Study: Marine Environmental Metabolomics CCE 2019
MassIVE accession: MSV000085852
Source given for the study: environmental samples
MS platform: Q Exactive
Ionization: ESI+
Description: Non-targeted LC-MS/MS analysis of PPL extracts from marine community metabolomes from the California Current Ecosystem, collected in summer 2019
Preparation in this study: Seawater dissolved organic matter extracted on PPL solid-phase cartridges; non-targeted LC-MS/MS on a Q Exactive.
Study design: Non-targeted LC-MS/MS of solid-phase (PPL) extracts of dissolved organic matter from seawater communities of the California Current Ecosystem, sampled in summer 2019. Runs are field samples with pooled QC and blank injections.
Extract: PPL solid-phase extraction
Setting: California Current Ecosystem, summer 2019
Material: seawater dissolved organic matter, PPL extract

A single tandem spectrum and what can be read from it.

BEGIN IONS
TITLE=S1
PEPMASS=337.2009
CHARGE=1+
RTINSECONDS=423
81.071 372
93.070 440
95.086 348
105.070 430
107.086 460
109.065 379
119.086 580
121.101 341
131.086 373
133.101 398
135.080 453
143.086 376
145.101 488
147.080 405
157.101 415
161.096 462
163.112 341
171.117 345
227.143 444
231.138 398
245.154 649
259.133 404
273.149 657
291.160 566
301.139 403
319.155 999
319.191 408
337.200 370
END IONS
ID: Ion C19H29O5+, likely [M+H]+ of C19H28O5; structure open.
Assigned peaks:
  m/z 81.071 C6H9+
  m/z 93.070 C7H9+
  m/z 95.086 C7H11+
  m/z 105.070 C8H9+
  m/z 107.086 C8H11+
  m/z 109.065 C7H9O+
  m/z 119.086 C9H11+
  m/z 131.086 C10H11+
  m/z 135.080 C9H11O+
  m/z 143.086 C11H11+
  m/z 147.080 C10H11O+
  m/z 157.101 C12H13+
  m/z 161.096 C11H13O+
  m/z 163.112 C11H15O+
  m/z 171.117 C13H15+
  m/z 227.143 C16H19O+
  m/z 231.138 C15H19O2+
  m/z 245.154 C16H21O2+
  m/z 259.133 C16H19O3+
  m/z 273.149 C17H21O3+
  m/z 291.160 C17H23O4+
  m/z 319.191 C19H27O4+
  m/z 337.200 C19H29O5+ (precursor)
